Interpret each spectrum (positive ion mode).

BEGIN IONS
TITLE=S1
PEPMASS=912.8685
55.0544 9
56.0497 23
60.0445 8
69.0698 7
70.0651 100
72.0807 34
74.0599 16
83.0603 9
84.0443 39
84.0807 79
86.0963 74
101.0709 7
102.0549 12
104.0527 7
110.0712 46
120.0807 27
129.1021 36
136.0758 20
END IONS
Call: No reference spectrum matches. No formula scored well. Low-mass fragments fit 110.0712 C5H8N3+, 102.0549 C4H8NO2+, 101.0709 C4H9N2O+, 86.0963 C5H12N+, 84.0807 C5H10N+, 84.0443 C4H6NO+, 83.0603 C4H7N2+, 74.0599 C3H8NO+, 72.0807 C4H10N+, 70.0651 C4H8N+, 69.0698 C5H9+, 60.0445 C2H6NO+, 56.0497 C3H6N+, 55.0544 C4H7+. Often a marker: 110.0712 (histidine immonium), 86.0963 (leucine or isoleucine immonium), 84.0807 (lysine or pipecolate immonium); isomers are possible. Retention 287 s.

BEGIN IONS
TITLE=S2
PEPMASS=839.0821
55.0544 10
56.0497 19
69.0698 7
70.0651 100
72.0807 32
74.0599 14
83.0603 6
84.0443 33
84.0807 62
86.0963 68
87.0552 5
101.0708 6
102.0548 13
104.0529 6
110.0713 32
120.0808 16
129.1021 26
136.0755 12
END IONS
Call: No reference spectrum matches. No formula scored well. Low-mass fragments fit 110.0713 C5H8N3+, 102.0548 C4H8NO2+, 101.0708 C4H9N2O+, 87.0552 C3H7N2O+, 86.0963 C5H12N+, 84.0807 C5H10N+, 84.0443 C4H6NO+, 83.0603 C4H7N2+, 74.0599 C3H8NO+, 72.0807 C4H10N+, 70.0651 C4H8N+, 69.0698 C5H9+, 56.0497 C3H6N+, 55.0544 C4H7+. Often a marker: 110.0713 (histidine immonium), 86.0963 (leucine or isoleucine immonium), 84.0807 (lysine or pipecolate immonium); isomers are possible. Retention 287 s.

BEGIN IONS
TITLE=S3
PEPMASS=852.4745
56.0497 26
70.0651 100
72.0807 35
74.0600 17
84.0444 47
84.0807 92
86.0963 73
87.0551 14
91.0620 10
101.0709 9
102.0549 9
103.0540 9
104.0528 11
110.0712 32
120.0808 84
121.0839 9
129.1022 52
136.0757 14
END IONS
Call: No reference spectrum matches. No formula scored well. Low-mass fragments fit 110.0712 C5H8N3+, 103.0540 C8H7+, 102.0549 C4H8NO2+, 101.0709 C4H9N2O+, 87.0551 C3H7N2O+, 86.0963 C5H12N+, 84.0807 C5H10N+, 84.0444 C4H6NO+, 74.0600 C3H8NO+, 72.0807 C4H10N+, 70.0651 C4H8N+, 56.0497 C3H6N+. Often a marker: 110.0712 (histidine immonium), 86.0963 (leucine or isoleucine immonium), 84.0807 (lysine or pipecolate immonium); isomers are possible. Retention 289 s.

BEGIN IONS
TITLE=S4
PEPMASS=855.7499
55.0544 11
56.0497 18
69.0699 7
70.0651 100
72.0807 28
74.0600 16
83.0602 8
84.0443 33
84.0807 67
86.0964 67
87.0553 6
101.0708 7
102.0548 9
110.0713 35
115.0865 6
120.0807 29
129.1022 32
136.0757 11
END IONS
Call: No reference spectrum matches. No formula scored well. Low-mass fragments fit 115.0865 C5H11N2O+, 110.0713 C5H8N3+, 102.0548 C4H8NO2+, 101.0708 C4H9N2O+, 87.0553 C3H7N2O+, 86.0964 C5H12N+, 84.0807 C5H10N+, 84.0443 C4H6NO+, 83.0602 C4H7N2+, 74.0600 C3H8NO+, 72.0807 C4H10N+, 70.0651 C4H8N+, 69.0699 C5H9+, 56.0497 C3H6N+, 55.0544 C4H7+. Often a marker: 110.0713 (histidine immonium), 86.0964 (leucine or isoleucine immonium), 84.0807 (lysine or pipecolate immonium); isomers are possible. Retention 289 s.

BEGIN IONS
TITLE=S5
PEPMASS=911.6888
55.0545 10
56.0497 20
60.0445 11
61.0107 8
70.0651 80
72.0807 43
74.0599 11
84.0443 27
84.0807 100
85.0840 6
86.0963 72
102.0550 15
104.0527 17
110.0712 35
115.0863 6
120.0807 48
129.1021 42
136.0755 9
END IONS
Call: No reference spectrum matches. No formula scored well. Low-mass fragments fit 115.0863 C5H11N2O+, 110.0712 C5H8N3+, 102.0550 C4H8NO2+, 86.0963 C5H12N+, 84.0807 C5H10N+, 84.0443 C4H6NO+, 74.0599 C3H8NO+, 72.0807 C4H10N+, 70.0651 C4H8N+, 60.0445 C2H6NO+, 56.0497 C3H6N+, 55.0545 C4H7+. Often a marker: 110.0712 (histidine immonium), 86.0963 (leucine or isoleucine immonium), 84.0807 (lysine or pipecolate immonium); isomers are possible. Retention 288 s.

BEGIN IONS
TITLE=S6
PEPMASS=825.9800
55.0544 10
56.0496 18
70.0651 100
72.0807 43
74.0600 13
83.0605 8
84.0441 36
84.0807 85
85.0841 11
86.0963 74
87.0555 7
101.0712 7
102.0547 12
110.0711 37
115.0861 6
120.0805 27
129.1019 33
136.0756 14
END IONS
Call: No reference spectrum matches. No formula scored well. Low-mass fragments fit 115.0861 C5H11N2O+, 110.0711 C5H8N3+, 102.0547 C4H8NO2+, 101.0712 C4H9N2O+, 87.0555 C3H7N2O+, 86.0963 C5H12N+, 84.0807 C5H10N+, 84.0441 C4H6NO+, 83.0605 C4H7N2+, 74.0600 C3H8NO+, 72.0807 C4H10N+, 70.0651 C4H8N+, 56.0496 C3H6N+, 55.0544 C4H7+. Often a marker: 110.0711 (histidine immonium), 86.0963 (leucine or isoleucine immonium), 84.0807 (lysine or pipecolate immonium); isomers are possible. Retention 289 s.

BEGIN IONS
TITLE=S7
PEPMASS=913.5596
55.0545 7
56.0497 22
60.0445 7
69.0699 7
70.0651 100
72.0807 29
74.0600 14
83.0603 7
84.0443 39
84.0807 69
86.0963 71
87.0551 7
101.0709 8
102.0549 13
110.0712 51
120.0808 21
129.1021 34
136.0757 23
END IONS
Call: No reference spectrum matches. No formula scored well. Low-mass fragments fit 110.0712 C5H8N3+, 102.0549 C4H8NO2+, 101.0709 C4H9N2O+, 87.0551 C3H7N2O+, 86.0963 C5H12N+, 84.0807 C5H10N+, 84.0443 C4H6NO+, 83.0603 C4H7N2+, 74.0600 C3H8NO+, 72.0807 C4H10N+, 70.0651 C4H8N+, 69.0699 C5H9+, 60.0445 C2H6NO+, 56.0497 C3H6N+, 55.0545 C4H7+. Often a marker: 110.0712 (histidine immonium), 86.0963 (leucine or isoleucine immonium), 84.0807 (lysine or pipecolate immonium); isomers are possible. Retention 288 s.

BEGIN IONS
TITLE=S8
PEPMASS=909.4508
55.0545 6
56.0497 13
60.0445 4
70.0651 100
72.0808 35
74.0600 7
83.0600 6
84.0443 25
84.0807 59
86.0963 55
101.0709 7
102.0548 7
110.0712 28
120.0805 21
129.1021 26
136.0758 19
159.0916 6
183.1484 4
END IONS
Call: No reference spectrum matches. No formula scored well. Low-mass fragments fit 159.0916 C10H11N2+, 110.0712 C5H8N3+, 102.0548 C4H8NO2+, 101.0709 C4H9N2O+, 86.0963 C5H12N+, 84.0807 C5H10N+, 84.0443 C4H6NO+, 83.0600 C4H7N2+, 74.0600 C3H8NO+, 72.0808 C4H10N+, 70.0651 C4H8N+, 56.0497 C3H6N+, 55.0545 C4H7+. Often a marker: 110.0712 (histidine immonium), 86.0963 (leucine or isoleucine immonium), 84.0807 (lysine or pipecolate immonium); isomers are possible. Retention 289 s.

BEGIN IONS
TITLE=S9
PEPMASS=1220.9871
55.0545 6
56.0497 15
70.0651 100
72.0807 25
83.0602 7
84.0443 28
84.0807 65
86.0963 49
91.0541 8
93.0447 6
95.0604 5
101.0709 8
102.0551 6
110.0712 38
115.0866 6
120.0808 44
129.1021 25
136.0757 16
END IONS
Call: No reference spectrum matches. No formula scored well. Low-mass fragments fit 115.0866 C5H11N2O+, 110.0712 C5H8N3+, 102.0551 C4H8NO2+, 101.0709 C4H9N2O+, 93.0447 C5H5N2+, 91.0541 C7H7+, 86.0963 C5H12N+, 84.0807 C5H10N+, 84.0443 C4H6NO+, 83.0602 C4H7N2+, 72.0807 C4H10N+, 70.0651 C4H8N+, 56.0497 C3H6N+, 55.0545 C4H7+. Often a marker: 110.0712 (histidine immonium), 86.0963 (leucine or isoleucine immonium), 84.0807 (lysine or pipecolate immonium); isomers are possible. Retention 289 s.

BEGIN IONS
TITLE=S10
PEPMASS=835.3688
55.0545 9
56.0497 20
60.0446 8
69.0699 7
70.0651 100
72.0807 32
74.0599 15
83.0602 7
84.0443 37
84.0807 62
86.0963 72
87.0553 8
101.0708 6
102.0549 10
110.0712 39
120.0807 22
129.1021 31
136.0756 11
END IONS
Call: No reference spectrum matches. No formula scored well. Low-mass fragments fit 110.0712 C5H8N3+, 102.0549 C4H8NO2+, 101.0708 C4H9N2O+, 87.0553 C3H7N2O+, 86.0963 C5H12N+, 84.0807 C5H10N+, 84.0443 C4H6NO+, 83.0602 C4H7N2+, 74.0599 C3H8NO+, 72.0807 C4H10N+, 70.0651 C4H8N+, 69.0699 C5H9+, 60.0446 C2H6NO+, 56.0497 C3H6N+, 55.0545 C4H7+. Often a marker: 110.0712 (histidine immonium), 86.0963 (leucine or isoleucine immonium), 84.0807 (lysine or pipecolate immonium); isomers are possible. Retention 288 s.

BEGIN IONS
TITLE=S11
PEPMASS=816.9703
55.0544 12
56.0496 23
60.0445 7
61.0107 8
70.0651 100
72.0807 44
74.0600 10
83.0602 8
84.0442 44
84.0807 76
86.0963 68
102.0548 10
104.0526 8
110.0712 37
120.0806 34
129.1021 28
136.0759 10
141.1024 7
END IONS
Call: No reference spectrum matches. No formula scored well. Low-mass fragments fit 141.1024 C7H13N2O+, 110.0712 C5H8N3+, 102.0548 C4H8NO2+, 86.0963 C5H12N+, 84.0807 C5H10N+, 84.0442 C4H6NO+, 83.0602 C4H7N2+, 74.0600 C3H8NO+, 72.0807 C4H10N+, 70.0651 C4H8N+, 60.0445 C2H6NO+, 56.0496 C3H6N+, 55.0544 C4H7+. Often a marker: 110.0712 (histidine immonium), 86.0963 (leucine or isoleucine immonium), 84.0807 (lysine or pipecolate immonium); isomers are possible. Retention 286 s.

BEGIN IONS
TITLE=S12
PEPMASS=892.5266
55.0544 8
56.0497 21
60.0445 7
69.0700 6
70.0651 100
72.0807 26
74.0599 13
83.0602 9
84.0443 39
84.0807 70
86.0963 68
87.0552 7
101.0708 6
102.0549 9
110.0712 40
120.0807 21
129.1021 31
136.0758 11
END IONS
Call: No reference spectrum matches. No formula scored well. Low-mass fragments fit 110.0712 C5H8N3+, 102.0549 C4H8NO2+, 101.0708 C4H9N2O+, 87.0552 C3H7N2O+, 86.0963 C5H12N+, 84.0807 C5H10N+, 84.0443 C4H6NO+, 83.0602 C4H7N2+, 74.0599 C3H8NO+, 72.0807 C4H10N+, 70.0651 C4H8N+, 69.0700 C5H9+, 60.0445 C2H6NO+, 56.0497 C3H6N+, 55.0544 C4H7+. Often a marker: 110.0712 (histidine immonium), 86.0963 (leucine or isoleucine immonium), 84.0807 (lysine or pipecolate immonium); isomers are possible. Retention 287 s.

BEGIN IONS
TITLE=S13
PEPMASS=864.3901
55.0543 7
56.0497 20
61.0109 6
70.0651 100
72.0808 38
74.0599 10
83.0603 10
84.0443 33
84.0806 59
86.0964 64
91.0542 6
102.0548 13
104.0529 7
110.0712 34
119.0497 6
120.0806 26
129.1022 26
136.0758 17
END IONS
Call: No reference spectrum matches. No formula scored well. Low-mass fragments fit 110.0712 C5H8N3+, 102.0548 C4H8NO2+, 91.0542 C7H7+, 86.0964 C5H12N+, 84.0806 C5H10N+, 84.0443 C4H6NO+, 83.0603 C4H7N2+, 74.0599 C3H8NO+, 72.0808 C4H10N+, 70.0651 C4H8N+, 56.0497 C3H6N+, 55.0543 C4H7+. Often a marker: 110.0712 (histidine immonium), 86.0964 (leucine or isoleucine immonium), 84.0806 (lysine or pipecolate immonium); isomers are possible. Retention 288 s.

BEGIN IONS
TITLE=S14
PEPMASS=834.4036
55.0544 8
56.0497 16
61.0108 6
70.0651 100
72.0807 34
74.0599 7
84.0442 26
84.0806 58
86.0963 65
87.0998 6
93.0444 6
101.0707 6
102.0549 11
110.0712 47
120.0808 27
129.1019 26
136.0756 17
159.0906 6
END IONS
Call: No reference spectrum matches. No formula scored well. Low-mass fragments fit 110.0712 C5H8N3+, 102.0549 C4H8NO2+, 101.0707 C4H9N2O+, 93.0444 C5H5N2+, 86.0963 C5H12N+, 84.0806 C5H10N+, 84.0442 C4H6NO+, 74.0599 C3H8NO+, 72.0807 C4H10N+, 70.0651 C4H8N+, 56.0497 C3H6N+, 55.0544 C4H7+. Often a marker: 110.0712 (histidine immonium), 84.0806 (lysine or pipecolate immonium), 84.0442 (glutamate or glutamine fragment); isomers are possible. Retention 287 s.

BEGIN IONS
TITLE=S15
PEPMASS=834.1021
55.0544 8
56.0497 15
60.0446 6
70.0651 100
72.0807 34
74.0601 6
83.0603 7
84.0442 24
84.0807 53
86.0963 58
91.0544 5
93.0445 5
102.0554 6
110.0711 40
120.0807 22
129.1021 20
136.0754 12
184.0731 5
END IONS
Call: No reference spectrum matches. No formula scored well. Low-mass fragments fit 110.0711 C5H8N3+, 102.0554 C4H8NO2+, 86.0963 C5H12N+, 84.0807 C5H10N+, 84.0442 C4H6NO+, 83.0603 C4H7N2+, 74.0601 C3H8NO+, 72.0807 C4H10N+, 70.0651 C4H8N+, 60.0446 C2H6NO+, 56.0497 C3H6N+, 55.0544 C4H7+. Often a marker: 110.0711 (histidine immonium), 84.0807 (lysine or pipecolate immonium), 84.0442 (glutamate or glutamine fragment); isomers are possible. Retention 286 s.

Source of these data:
Species: Mus musculus
Mass spectrometer: Q Exactive
Preparation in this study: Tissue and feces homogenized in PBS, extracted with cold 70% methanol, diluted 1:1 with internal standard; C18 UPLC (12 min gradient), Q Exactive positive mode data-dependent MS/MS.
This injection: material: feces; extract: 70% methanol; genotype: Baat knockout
Data set: BAAT knockout mouse metabolome
Keywords: Mouse, bile acid, BAAT
Accession: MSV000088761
